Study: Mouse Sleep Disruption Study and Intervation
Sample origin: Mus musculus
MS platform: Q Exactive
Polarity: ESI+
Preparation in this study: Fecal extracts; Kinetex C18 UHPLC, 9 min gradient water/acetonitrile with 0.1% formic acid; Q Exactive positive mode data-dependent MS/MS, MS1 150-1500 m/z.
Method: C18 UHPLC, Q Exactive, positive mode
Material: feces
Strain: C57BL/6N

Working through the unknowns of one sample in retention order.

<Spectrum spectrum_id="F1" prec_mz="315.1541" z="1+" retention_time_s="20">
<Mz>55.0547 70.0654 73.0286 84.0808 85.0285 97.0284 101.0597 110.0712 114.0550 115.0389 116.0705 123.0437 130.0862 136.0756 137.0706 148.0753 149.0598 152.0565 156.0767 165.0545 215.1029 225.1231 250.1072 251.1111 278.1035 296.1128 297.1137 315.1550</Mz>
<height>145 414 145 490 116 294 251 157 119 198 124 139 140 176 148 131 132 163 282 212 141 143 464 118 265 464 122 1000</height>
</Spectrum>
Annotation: Small ions: 116.0705 C5H10NO2+, 115.0389 C5H7O3+, 114.0550 C5H8NO2+, 85.0285 C4H5O2+, 84.0808 C5H10N+, 73.0286 C3H5O2+, 70.0654 C4H8N+, 55.0547 C4H7+. Candidate ion formulas, none certain: C14H23N2O6+ (74% of fragment height).

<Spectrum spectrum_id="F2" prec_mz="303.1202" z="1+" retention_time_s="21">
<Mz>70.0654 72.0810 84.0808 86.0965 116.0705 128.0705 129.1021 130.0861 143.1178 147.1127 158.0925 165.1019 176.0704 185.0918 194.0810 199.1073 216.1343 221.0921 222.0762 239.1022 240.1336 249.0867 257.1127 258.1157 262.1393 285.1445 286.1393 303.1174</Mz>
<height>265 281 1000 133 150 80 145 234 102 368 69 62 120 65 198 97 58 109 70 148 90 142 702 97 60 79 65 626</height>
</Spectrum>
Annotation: Likely formula C12H18N2O7 ([M+H]+, ion C12H19N2O7+). Class: Carboxylic acids and derivatives. Estimated probability 0.84.
Peak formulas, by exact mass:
  70.0654 C4H8N+
  72.0810 C4H10N+
  84.0808 C5H10N+
  86.0965 C5H12N+
  116.0705 C5H10NO2+
  128.0705 C6H10NO2+
  129.1021 C6H13N2O+
  143.1178 C7H15N2O+
  147.1127 C6H15N2O2+
  165.1019 C9H13N2O+
  176.0704 C10H10NO2+
  185.0918 C8H13N2O3+
  194.0810 C10H12NO3+
  199.1073 C9H15N2O3+
  221.0921 C11H13N2O3+ (CH6O4 lost)
  222.0762 C11H12NO4+ (CH7NO3 lost)
  239.1022 C11H15N2O4+ (CH2O2 + H2O lost)
  249.0867 C12H13N2O4+ (3 H2O lost)
  257.1127 C11H17N2O5+ (CH2O2 lost)
  303.1174 precursor

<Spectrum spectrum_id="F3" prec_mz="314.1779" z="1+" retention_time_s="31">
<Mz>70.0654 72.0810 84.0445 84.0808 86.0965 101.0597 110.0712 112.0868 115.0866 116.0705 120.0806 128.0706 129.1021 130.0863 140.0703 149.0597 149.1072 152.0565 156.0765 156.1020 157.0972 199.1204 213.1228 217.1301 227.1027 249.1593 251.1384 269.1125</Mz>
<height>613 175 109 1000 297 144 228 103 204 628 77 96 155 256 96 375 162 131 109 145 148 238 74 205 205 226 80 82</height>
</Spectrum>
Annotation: Small ions: 120.0806 C8H10N+, 116.0705 C5H10NO2+, 115.0866 C5H11N2O+, 86.0965 C5H12N+, 84.0808 C5H10N+, 84.0445 C4H6NO+, 72.0810 C4H10N+, 70.0654 C4H8N+. Candidate ion formulas, none certain: C16H28NO3S+ (59% of fragment height).

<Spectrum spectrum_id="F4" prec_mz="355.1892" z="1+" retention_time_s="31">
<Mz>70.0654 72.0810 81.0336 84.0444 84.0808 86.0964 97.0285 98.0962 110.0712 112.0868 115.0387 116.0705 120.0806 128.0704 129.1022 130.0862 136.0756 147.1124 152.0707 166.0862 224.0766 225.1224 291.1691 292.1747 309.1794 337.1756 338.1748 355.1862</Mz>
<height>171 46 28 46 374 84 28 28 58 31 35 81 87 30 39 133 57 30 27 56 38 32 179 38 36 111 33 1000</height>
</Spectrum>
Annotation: Small ions: 147.1124 C6H15N2O2+, 120.0806 C8H10N+, 116.0705 C5H10NO2+, 115.0387 C5H7O3+, 98.0962 C6H12N+, 86.0964 C5H12N+, 84.0808 C5H10N+, 84.0444 C4H6NO+, 72.0810 C4H10N+, 70.0654 C4H8N+. Candidate ion formulas, none certain: C14H31N2O6S+ (79% of fragment height).

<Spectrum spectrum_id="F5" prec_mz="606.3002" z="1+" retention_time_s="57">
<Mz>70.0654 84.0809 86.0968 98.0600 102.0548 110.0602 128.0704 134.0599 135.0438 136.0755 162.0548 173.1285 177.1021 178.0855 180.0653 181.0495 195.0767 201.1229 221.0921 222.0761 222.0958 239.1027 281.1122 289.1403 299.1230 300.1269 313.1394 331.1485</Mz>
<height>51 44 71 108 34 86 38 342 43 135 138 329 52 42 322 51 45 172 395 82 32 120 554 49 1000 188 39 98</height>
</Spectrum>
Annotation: Small ions: 110.0602 C6H8NO+, 86.0968 C5H12N+, 70.0654 C4H8N+.

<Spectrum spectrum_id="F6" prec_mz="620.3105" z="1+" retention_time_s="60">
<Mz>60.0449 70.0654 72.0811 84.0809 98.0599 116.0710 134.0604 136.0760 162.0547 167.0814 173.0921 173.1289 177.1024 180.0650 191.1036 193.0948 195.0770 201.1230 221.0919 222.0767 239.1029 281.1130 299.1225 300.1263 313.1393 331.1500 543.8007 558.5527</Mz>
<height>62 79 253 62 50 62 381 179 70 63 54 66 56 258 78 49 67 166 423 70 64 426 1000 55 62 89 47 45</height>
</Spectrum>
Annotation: Small ions: 136.0760 C8H10NO+, 116.0710 C5H10NO2+, 84.0809 C5H10N+, 72.0811 C4H10N+, 70.0654 C4H8N+, 60.0449 C2H6NO+.

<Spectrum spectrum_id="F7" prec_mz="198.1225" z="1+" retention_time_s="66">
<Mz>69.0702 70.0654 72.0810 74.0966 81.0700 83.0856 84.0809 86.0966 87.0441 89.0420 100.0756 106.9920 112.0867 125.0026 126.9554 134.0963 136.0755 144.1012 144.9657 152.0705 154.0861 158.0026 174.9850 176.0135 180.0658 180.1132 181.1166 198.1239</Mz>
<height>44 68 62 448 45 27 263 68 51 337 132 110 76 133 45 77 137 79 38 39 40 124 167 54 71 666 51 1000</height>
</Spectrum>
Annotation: Likely formula C9H15N3O2 ([M+H]+, ion C9H16N3O2+). Estimated probability 0.82.
Candidates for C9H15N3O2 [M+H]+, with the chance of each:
  0.11 2-amino-6-imidazol-1-ylhexanoic acid, NC(CCCCn1ccnc1)C(=O)O
  0.89 something else
Peak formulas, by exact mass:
  69.0702 C5H9+
  70.0654 C4H8N+
  72.0810 C4H10N+
  74.0966 C4H12N+
  81.0700 C6H9+
  83.0856 C6H11+
  84.0809 C5H10N+
  86.0966 C5H12N+
  87.0441 C4H7O2+
  100.0756 C5H10NO+ (C4H6N2O lost)
  112.0867 C5H10N3+ (C4H6O2 lost)
  136.0755 C8H10NO+ (CH6N2O lost)
  144.1012 C7H14NO2+ (C2H2N2 lost)
  152.0705 C8H10NO2+ (CH6N2 lost)
  154.0861 C8H12NO2+ (CH4N2 lost)
  180.1132 C9H14N3O+ (H2O lost)
  198.1239 precursor

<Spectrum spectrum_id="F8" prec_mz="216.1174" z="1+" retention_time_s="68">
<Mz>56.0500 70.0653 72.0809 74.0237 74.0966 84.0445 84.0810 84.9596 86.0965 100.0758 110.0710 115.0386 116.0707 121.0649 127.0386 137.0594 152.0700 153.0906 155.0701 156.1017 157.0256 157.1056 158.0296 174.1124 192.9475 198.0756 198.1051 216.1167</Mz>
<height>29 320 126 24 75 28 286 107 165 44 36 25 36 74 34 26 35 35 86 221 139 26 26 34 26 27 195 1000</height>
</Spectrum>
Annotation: Small ions: 86.0965 C5H12N+, 84.0810 C5H10N+, 84.0445 C4H6NO+, 74.0966 C4H12N+, 72.0809 C4H10N+, 70.0653 C4H8N+, 56.0500 C3H6N+.

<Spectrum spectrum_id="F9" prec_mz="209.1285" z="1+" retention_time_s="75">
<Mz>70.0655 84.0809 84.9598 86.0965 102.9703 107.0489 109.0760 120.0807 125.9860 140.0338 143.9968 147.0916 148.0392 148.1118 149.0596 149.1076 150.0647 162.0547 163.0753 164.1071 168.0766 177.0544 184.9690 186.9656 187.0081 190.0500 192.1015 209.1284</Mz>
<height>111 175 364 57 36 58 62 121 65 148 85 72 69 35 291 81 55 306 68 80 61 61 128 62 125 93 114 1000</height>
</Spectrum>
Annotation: Tentative composition C11H17N2O2+.

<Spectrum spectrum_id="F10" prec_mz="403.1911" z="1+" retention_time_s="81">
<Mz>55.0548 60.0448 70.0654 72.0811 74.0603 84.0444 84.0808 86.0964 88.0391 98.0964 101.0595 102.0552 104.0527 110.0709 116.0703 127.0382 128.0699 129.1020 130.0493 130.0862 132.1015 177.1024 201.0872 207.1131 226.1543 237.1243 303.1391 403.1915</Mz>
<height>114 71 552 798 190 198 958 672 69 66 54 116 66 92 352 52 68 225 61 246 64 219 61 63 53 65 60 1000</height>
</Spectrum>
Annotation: Small ions: 130.0493 C5H8NO3+, 116.0703 C5H10NO2+, 110.0709 C5H8N3+, 102.0552 C4H8NO2+, 98.0964 C6H12N+, 88.0391 C3H6NO2+, 86.0964 C5H12N+, 84.0808 C5H10N+, 84.0444 C4H6NO+, 74.0603 C3H8NO+, 72.0811 C4H10N+, 70.0654 C4H8N+, 60.0448 C2H6NO+, 55.0548 C4H7+.

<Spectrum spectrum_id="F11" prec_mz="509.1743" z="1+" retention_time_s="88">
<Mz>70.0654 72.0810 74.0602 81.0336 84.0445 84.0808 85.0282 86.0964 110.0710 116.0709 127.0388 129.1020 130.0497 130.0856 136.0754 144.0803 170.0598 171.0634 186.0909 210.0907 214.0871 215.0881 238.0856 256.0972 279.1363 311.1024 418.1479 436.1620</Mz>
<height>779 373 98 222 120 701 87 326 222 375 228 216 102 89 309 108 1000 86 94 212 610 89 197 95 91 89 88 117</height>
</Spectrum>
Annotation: Small ions: 144.0803 C10H10N+, 130.0497 C5H8NO3+, 116.0709 C5H10NO2+, 86.0964 C5H12N+, 85.0282 C4H5O2+, 84.0808 C5H10N+, 84.0445 C4H6NO+, 74.0602 C3H8NO+, 72.0810 C4H10N+, 70.0654 C4H8N+. Candidate ion formulas, none certain: C23H29N2O11+ (96% of fragment height).

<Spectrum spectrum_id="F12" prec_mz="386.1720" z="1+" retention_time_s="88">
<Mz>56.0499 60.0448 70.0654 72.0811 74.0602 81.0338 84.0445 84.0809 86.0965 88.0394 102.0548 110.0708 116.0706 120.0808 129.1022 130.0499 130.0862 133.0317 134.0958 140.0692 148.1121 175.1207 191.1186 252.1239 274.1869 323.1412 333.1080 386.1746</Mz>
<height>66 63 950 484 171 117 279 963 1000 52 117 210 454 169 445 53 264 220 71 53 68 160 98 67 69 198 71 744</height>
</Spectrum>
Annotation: Small ions: 148.1121 C10H14N+, 134.0958 C9H12N+, 130.0499 C5H8NO3+, 120.0808 C8H10N+, 116.0706 C5H10NO2+, 110.0708 C5H8N3+, 102.0548 C4H8NO2+, 88.0394 C3H6NO2+, 86.0965 C5H12N+, 84.0809 C5H10N+, 84.0445 C4H6NO+, 81.0338 C5H5O+, 74.0602 C3H8NO+, 72.0811 C4H10N+, 70.0654 C4H8N+, 60.0448 C2H6NO+, 56.0499 C3H6N+.

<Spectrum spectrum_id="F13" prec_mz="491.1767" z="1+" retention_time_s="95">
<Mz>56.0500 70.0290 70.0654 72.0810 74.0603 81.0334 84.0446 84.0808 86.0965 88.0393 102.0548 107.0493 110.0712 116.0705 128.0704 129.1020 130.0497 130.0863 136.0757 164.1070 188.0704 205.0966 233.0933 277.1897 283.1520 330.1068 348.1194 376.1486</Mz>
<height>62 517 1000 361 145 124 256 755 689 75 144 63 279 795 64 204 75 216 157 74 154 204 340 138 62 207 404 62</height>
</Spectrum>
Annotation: Likely formula C22H26N4O9 ([M+H]+, ion C22H27N4O9+). Estimated probability 0.75.
Peak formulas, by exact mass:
  56.0500 C3H6N+
  70.0290 C3H4NO+
  70.0654 C4H8N+
  72.0810 C4H10N+
  74.0603 C3H8NO+
  81.0334 C5H5O+
  84.0446 C4H6NO+
  84.0808 C5H10N+
  86.0965 C5H12N+
  88.0393 C3H6NO2+
  102.0548 C4H8NO2+
  107.0493 C7H7O+
  110.0712 C5H8N3+
  116.0705 C5H10NO2+
  128.0704 C6H10NO2+
  129.1020 C6H13N2O+
  130.0497 C5H8NO3+
  136.0757 C8H10NO+
  164.1070 C10H14NO+
  188.0704 C11H10NO2+
  205.0966 C11H13N2O2+
  233.0933 C12H13N2O3+
  330.1068 C16H16N3O5+
  348.1194 C16H18N3O6+
  376.1486 C18H22N3O6+

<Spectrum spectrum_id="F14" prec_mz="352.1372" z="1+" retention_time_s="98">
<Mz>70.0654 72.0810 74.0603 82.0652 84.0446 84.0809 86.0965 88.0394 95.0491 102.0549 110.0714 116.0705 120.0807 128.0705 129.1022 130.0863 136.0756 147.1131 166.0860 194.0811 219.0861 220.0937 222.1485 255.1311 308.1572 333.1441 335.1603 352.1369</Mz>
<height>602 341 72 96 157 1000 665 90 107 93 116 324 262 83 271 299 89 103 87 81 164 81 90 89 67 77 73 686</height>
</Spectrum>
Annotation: Small ions: 120.0807 C8H10N+, 116.0705 C5H10NO2+, 102.0549 C4H8NO2+, 88.0394 C3H6NO2+, 86.0965 C5H12N+, 84.0809 C5H10N+, 84.0446 C4H6NO+, 82.0652 C5H8N+, 74.0603 C3H8NO+, 72.0810 C4H10N+, 70.0654 C4H8N+.

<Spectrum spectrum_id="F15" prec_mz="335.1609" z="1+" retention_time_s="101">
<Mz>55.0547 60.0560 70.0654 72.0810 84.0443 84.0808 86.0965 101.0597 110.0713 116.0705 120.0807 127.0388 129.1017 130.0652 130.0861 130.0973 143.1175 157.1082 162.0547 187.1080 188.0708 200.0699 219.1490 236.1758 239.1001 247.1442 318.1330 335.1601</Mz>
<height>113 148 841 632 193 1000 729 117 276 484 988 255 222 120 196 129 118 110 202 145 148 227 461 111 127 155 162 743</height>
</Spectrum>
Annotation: Tentative composition C17H23N2O5+. Estimated probability 0.80.
Peak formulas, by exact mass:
  55.0547 C4H7+
  70.0654 C4H8N+
  72.0810 C4H10N+
  84.0443 C4H6NO+
  84.0808 C5H10N+
  86.0965 C5H12N+
  101.0597 C5H9O2+
  116.0705 C5H10NO2+
  120.0807 C8H10N+
  127.0388 C6H7O3+
  129.1017 C6H13N2O+
  130.0652 C9H8N+
  143.1175 C7H15N2O+
  162.0547 C9H8NO2+
  187.1080 C8H15N2O3+
  188.0708 C11H10NO2+
  200.0699 C12H10NO2+
  219.1490 C13H19N2O+
  247.1442 C14H19N2O2+ (C3H4O3 lost)
  318.1330 C17H20NO5+ (NH3 lost)
  335.1601 precursor
